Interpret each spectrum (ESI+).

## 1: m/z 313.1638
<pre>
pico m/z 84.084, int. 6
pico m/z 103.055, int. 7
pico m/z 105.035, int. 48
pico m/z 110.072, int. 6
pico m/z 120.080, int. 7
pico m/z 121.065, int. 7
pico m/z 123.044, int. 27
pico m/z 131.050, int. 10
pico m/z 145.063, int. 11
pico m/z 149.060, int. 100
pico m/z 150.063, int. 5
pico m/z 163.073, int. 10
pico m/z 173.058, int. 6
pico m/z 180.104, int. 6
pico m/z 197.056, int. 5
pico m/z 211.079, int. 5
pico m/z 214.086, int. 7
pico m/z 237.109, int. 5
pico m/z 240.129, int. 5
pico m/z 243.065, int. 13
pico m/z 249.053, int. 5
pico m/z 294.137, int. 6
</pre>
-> By mass alone: 123.044 C7H7O2+, 121.065 C8H9O+, 120.080 C8H10N+. Observed at 3.3 min.

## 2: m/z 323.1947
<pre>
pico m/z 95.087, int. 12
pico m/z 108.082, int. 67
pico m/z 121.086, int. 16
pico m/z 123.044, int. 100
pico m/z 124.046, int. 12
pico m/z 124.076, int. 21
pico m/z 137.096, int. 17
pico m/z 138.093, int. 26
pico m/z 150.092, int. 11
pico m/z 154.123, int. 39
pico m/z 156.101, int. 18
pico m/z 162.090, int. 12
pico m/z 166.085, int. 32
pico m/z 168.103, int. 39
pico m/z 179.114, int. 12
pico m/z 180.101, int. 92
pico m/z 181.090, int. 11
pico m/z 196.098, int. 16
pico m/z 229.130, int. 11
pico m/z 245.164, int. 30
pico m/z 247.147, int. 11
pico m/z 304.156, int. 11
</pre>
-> By mass alone: 154.123 C9H16NO+, 137.096 C9H13O+, 124.076 C7H10NO+, 123.044 C7H7O2+, 121.086 C5H13O3+. Observed at 3.8 min.

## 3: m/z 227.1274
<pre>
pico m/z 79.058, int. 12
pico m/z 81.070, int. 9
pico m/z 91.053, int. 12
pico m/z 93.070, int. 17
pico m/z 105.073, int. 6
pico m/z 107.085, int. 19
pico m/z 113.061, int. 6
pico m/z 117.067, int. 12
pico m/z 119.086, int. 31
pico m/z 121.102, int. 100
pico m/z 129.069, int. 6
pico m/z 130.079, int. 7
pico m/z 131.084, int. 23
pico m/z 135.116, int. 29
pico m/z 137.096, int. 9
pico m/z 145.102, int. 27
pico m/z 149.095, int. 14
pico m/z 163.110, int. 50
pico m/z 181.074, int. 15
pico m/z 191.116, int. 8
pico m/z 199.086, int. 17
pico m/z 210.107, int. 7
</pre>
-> Tentative composition C12H19O4+. The call may need more than this one scan. (p = 0.84). Observed at 3.1 min.
Peaks:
149.095 = C10H13O+
145.102 = C11H13+
137.096 = C9H13O+
135.116 = C10H15+
121.102 = C9H13+
119.086 = C9H11+
107.085 = C8H11+
93.070 = C7H9+
81.070 = C6H9+
Ranked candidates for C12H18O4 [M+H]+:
12-hydroxyjasmonic acid, O=C(O)CC1CCC(=O)C1CC=CCCO: 12%
5-[4-(5-oxooxolan-2-yl)butyl]oxolan-2-one, O=C1CCC(CCCCC2CCC(=O)O2)O1: 7%
not listed: 81%

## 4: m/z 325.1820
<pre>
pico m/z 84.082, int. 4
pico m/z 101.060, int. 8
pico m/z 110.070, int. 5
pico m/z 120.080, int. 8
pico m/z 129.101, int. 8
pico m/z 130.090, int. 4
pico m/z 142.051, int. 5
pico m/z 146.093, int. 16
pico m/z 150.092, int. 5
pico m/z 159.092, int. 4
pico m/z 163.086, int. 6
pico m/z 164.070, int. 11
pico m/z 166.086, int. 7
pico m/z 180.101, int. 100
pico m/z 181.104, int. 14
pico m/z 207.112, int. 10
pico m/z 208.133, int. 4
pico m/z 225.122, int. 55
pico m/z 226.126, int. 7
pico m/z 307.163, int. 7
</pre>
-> By mass alone: 120.080 C8H10N+, 101.060 C5H9O2+. Observed at 2.9 min.

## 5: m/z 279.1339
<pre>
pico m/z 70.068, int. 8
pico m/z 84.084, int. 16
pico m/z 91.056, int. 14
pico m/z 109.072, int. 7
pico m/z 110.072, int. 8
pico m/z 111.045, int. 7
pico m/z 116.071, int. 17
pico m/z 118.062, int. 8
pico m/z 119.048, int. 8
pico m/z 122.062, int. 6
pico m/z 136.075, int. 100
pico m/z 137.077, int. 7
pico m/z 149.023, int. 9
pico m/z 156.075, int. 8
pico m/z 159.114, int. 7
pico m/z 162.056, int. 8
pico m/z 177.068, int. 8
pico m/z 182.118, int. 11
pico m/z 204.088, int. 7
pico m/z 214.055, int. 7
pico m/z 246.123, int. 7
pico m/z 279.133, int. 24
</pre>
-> Likely formula C14H18N2O4 ([M+H]+, ion C14H19N2O4+). Likely class: Carboxylic acids and derivatives. (p = 0.88). Observed at 0.8 min.
Peaks:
279.133 = C14H19N2O4+ (precursor)
182.118 = C10H16NO2+
162.056 = C9H8NO2+
149.023 = C8H5O3+
136.075 = C8H10NO+
116.071 = C5H10NO2+
111.045 = C6H7O2+

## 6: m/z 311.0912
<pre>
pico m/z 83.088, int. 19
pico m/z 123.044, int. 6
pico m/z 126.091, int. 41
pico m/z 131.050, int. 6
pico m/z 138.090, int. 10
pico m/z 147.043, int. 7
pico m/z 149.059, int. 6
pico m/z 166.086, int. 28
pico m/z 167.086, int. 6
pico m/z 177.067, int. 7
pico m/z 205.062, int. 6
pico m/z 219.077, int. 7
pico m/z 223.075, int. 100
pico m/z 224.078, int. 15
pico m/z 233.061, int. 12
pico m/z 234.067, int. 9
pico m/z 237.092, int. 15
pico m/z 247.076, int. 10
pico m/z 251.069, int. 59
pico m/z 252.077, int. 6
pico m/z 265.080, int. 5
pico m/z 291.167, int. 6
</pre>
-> Likely formula C18H14O5 ([M+H]+, ion C18H15O5+). (p = 0.87). Observed at 3.6 min.
Peaks:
251.069 = C16H11O3+
247.076 = C17H11O2+
237.092 = C16H13O2+
233.061 = C16H9O2+
223.075 = C15H11O2+
149.059 = C9H9O2+
131.050 = C9H7O+
123.044 = C7H7O2+

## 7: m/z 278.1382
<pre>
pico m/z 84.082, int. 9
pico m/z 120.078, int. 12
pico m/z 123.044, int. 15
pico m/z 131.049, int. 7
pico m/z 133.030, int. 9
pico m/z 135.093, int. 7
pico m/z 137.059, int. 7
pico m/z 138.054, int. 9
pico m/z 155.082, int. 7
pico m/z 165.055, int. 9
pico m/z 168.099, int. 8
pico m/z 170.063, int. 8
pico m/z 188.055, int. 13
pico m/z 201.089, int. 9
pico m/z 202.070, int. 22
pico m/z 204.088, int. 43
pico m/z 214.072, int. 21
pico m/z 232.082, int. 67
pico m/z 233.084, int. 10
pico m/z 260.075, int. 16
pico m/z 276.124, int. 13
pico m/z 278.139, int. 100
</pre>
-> By mass alone: 123.044 C7H7O2+. Observed at 0.5 min.

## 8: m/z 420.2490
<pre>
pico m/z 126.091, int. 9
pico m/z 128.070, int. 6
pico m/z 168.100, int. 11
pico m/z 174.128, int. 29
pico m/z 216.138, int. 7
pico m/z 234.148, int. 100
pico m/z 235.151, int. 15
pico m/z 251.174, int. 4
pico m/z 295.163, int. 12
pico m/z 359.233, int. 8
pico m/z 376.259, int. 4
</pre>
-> Tentative composition C22H34N3O5+. (p = 0.76). Observed at 3.9 min.
Peaks:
376.259 = C21H34N3O3+
359.233 = C21H31N2O3+
251.174 = C14H23N2O2+
234.148 = C14H20NO2+
216.138 = C14H18NO+
174.128 = C12H16N+
128.070 = C6H10NO2+
126.091 = C7H12NO+

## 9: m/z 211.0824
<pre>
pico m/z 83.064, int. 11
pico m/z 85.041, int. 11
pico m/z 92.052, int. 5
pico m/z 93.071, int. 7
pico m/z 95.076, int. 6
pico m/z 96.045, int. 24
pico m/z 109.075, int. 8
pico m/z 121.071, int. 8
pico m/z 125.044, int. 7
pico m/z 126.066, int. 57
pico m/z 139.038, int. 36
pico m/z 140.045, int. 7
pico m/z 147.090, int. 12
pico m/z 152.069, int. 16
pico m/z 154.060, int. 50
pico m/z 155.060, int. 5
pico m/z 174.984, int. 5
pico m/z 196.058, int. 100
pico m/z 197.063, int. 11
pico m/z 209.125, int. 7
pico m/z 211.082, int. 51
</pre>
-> Tentative composition C8H11N4O3+. The call may need more than this one scan. (p = 0.72). Observed at 1.5 min.
Peaks:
211.082 = C8H11N4O3+ (precursor)
196.058 = C7H8N4O3+•
152.069 = C6H8N4O+•
140.045 = C5H6N3O2+
139.038 = C5H5N3O2+•
126.066 = C5H8N3O+
109.075 = C6H9N2+
96.045 = C5H6NO+
Ranked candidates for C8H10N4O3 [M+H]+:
1,3,7-trimethyluric acid, Cn1c(=O)c2c(nc(O)n2C)n(C)c1=O: 19%
1,7,9-trimethyl-3H-purine-2,6,8-trione, Cn1c(=O)[nH]c2c(c1=O)n(C)c(=O)n2C: 6%
1,3,9-trimethyluric acid, Cn1c(=O)c2[nH]c(=O)n(C)c2n(C)c1=O: 4%
8-methoxy-3,7-dimethylpurine-2,6-dione, COc1nc2c(c(O)nc(=O)n2C)n1C (in silico): 3%
2-methoxy-1,7-dimethyl-9H-purine-6,8-dione, COc1nc2nc(O)n(C)c2c(=O)n1C (in silico): 3%
not listed: 65%

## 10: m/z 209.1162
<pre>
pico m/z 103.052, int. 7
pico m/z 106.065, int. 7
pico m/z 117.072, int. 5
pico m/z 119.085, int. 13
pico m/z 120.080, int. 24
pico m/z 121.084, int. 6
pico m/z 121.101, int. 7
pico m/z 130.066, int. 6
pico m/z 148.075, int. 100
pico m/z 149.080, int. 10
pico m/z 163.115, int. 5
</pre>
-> By mass alone: 121.101 C9H13+, 119.085 C9H11+. Observed at 3.0 min.

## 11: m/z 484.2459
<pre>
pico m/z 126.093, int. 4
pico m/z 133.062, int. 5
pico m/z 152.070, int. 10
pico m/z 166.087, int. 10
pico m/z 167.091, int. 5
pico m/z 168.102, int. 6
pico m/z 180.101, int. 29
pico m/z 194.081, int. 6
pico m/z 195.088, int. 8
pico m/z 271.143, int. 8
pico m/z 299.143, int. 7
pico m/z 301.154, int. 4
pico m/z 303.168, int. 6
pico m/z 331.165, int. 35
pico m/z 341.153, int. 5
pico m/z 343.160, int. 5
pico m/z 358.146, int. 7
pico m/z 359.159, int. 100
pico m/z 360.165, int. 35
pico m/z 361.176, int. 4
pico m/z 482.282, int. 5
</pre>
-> Likely formula C26H33N3O6 ([M+H]+, ion C26H34N3O6+). Likely class: Tetrapyrroles and derivatives. (p = 0.90). Observed at 4.4 min.
Peaks:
361.176 = C19H25N2O5+
359.159 = C19H23N2O5+
341.153 = C24H21O2+
331.165 = C18H23N2O4+
301.154 = C17H21N2O3+
271.143 = C16H19N2O2+
194.081 = C10H12NO3+
180.101 = C10H14NO2+
168.102 = C9H14NO2+
167.091 = C6H15O5+
166.087 = C9H12NO2+
152.070 = C8H10NO2+

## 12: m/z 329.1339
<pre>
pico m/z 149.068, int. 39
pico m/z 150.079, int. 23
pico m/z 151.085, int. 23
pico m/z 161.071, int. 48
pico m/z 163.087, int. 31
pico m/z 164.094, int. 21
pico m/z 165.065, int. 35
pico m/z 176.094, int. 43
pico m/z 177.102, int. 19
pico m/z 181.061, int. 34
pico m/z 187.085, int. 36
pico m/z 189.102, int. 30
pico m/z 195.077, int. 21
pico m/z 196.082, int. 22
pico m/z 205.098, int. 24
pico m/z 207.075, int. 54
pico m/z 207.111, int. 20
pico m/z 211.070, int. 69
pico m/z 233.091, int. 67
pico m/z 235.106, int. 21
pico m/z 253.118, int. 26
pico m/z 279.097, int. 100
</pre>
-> Probably not a sample metabolite as such: calcium adduct ion, CaC10H27NO8+. (p = 0.52). Observed at 2.5 min.

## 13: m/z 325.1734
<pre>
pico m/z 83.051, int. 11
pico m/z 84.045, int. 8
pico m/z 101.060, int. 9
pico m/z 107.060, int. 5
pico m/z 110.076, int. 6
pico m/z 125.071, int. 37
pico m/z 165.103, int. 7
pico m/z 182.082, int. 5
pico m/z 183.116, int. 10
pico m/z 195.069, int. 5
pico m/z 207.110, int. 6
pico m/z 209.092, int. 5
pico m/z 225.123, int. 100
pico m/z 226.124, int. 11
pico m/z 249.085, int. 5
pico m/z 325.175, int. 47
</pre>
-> By mass alone: 125.071 C6H9N2O+, 107.060 C6H7N2+, 101.060 C5H9O2+, 84.045 C4H6NO+. Ranked ion formulas (unconfirmed): C16H25N2O5+, score 0.13. Observed at 1.5 min.

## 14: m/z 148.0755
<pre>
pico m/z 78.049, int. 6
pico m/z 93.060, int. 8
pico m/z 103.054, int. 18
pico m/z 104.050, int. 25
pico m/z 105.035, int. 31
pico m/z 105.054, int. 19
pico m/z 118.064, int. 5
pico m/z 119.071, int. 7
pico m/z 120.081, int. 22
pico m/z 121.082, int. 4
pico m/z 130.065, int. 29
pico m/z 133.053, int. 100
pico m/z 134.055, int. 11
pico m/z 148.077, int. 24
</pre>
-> Tentatively 3-methyl-2-oxindole, CC1C(O)=Nc2ccccc21 (C9H9NO, [M+H]+). Likely class: Indoles and derivatives. (p = 0.63). Observed at 3.5 min.
Peaks:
148.077 = C9H10NO+ (precursor)
133.053 = C8H7NO+•
130.065 = C9H8N+
120.081 = C8H10N+
104.050 = C7H6N+
103.054 = C8H7+
Ranked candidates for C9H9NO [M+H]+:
3-methyl-2-oxindole, CC1C(O)=Nc2ccccc21: 63%
2-methyl-1H-indol-3-ol, Cc1[nH]c2ccccc2c1O: 6%
not listed: 31%

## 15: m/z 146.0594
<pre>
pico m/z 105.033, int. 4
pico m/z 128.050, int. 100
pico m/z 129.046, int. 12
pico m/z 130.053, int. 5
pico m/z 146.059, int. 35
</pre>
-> Tentative composition C9H8NO+. (p = 0.61). Observed at 3.0 min.
Peaks:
146.059 = C9H8NO+ (precursor)
128.050 = C9H6N+
105.033 = C7H5O+

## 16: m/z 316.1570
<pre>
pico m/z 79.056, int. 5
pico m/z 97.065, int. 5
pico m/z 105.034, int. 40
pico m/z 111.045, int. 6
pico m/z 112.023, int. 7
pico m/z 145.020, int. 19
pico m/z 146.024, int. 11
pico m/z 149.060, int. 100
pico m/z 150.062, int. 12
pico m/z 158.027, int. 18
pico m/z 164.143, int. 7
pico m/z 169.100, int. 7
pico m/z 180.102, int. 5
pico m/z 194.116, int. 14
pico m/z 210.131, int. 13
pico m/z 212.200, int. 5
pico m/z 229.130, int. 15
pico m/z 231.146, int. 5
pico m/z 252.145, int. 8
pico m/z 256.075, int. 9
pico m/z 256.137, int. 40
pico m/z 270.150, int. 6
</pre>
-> Mass differences fit C2H4O2 to 256.137. Ranked ion formulas (unconfirmed): C15H26NO4S+, score 0.88. If right, neutral C15H25NO4S, [M+H]+. Under C15H26NO4S+: main product ions: 256.137 C13H22NO2S+, 212.200 C13H26NO+, 210.131 C12H20NS+, 180.102 C10H14NO2+, 169.100 C13H13+, 164.143 C11H18N+, 158.027 C6H8NO2S+, 149.060 C9H9O2+, 111.045 C6H7O2+, 105.034 C7H5O+, 97.065 C6H9O+. Observed at 4.5 min.

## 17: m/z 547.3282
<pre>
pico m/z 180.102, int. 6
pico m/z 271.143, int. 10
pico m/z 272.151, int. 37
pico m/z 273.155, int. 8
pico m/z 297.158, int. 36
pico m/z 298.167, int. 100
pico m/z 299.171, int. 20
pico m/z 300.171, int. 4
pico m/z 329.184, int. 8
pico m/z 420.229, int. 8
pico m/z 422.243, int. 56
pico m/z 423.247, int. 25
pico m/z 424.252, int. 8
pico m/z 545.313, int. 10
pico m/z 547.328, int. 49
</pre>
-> Tentative composition C32H43N4O4+. This scan alone may not settle the call. (p = 0.67). Observed at 4.4 min.
Peaks:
547.328 = C32H43N4O4+ (precursor)
422.243 = C25H32N3O3+
298.167 = C18H22N2O2+•
297.158 = C18H21N2O2+
272.151 = C16H20N2O2+•
271.143 = C16H19N2O2+
180.102 = C10H14NO2+

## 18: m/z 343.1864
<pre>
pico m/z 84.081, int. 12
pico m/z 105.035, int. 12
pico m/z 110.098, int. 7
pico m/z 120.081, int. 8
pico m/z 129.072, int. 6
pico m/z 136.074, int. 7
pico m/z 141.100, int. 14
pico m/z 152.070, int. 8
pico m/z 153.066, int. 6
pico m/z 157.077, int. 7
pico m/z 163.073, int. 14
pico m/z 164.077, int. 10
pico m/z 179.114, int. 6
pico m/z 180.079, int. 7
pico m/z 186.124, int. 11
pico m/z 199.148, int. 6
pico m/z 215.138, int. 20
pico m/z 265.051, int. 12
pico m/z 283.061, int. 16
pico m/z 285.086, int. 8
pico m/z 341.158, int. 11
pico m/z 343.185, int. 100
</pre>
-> By mass alone: 153.066 C7H9N2O2+, 120.081 C8H10N+, 84.081 C5H10N+. Commonly read as 120.081 (phenylalanine immonium), 84.081 (lysine or pipecolate immonium), though other structures fit. Observed at 2.4 min.

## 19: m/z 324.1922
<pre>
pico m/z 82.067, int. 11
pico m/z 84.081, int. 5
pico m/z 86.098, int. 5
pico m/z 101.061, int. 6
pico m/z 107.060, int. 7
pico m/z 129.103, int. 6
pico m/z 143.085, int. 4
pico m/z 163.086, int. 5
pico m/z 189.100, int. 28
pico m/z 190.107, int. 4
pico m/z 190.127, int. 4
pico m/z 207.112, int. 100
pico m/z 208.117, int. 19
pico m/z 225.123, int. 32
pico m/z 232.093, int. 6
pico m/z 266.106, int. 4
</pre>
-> Tentative composition C16H26N3O4+. (p = 0.79). Observed at 2.3 min.
Peaks:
225.123 = C11H17N2O3+
207.112 = C11H15N2O2+
190.107 = C8H16NO4+
163.086 = C9H11N2O+
143.085 = C11H11+
129.103 = C6H13N2O+
107.060 = C6H7N2+
84.081 = C5H10N+

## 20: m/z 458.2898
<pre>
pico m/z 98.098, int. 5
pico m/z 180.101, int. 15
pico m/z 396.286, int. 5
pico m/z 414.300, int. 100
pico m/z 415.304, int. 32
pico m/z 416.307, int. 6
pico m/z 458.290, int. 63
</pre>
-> Tentative composition C27H40NO5+. (p = 0.53). Observed at 3.9 min.
Peaks:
458.290 = C27H40NO5+ (precursor)
414.300 = C26H40NO3+
180.101 = C10H14NO2+

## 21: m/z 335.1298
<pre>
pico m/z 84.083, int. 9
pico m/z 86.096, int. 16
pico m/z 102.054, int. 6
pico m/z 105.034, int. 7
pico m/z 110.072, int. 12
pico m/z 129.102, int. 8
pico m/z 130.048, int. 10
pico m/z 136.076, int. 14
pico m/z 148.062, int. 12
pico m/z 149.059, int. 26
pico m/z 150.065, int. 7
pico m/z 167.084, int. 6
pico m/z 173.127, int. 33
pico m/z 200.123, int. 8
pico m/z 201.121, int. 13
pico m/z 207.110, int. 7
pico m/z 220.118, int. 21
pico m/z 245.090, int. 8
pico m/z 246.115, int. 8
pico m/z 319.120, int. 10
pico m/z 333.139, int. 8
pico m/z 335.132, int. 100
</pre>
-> By mass alone: 129.102 C6H13N2O+, 102.054 C4H8NO2+, 86.096 C5H12N+. Commonly read as 86.096 (leucine or isoleucine immonium), though other structures fit. Observed at 0.4 min.

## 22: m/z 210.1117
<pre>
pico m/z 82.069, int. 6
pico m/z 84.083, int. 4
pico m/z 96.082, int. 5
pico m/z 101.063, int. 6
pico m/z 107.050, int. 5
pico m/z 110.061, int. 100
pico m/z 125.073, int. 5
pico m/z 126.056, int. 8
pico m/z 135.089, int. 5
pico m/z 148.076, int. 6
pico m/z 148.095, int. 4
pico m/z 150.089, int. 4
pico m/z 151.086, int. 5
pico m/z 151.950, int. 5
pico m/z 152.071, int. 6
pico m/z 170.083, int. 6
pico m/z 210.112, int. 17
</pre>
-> Tentative composition C11H16NO3+. Observed at 0.5 min.

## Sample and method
Source: Homo sapiens
Mass spectrometer: maXis
Preparation in this study: Fecal extracts analysed by C18 reversed-phase UHPLC with positive-mode LC-MS/MS on a Bruker maXis Impact.
Method: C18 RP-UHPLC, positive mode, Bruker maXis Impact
Time: baseline
Treatment: baseline before ketone supplementation
Material: feces
Data set: OSU - STAK - Human Fecal Samples - Ketone Supplementation
Repository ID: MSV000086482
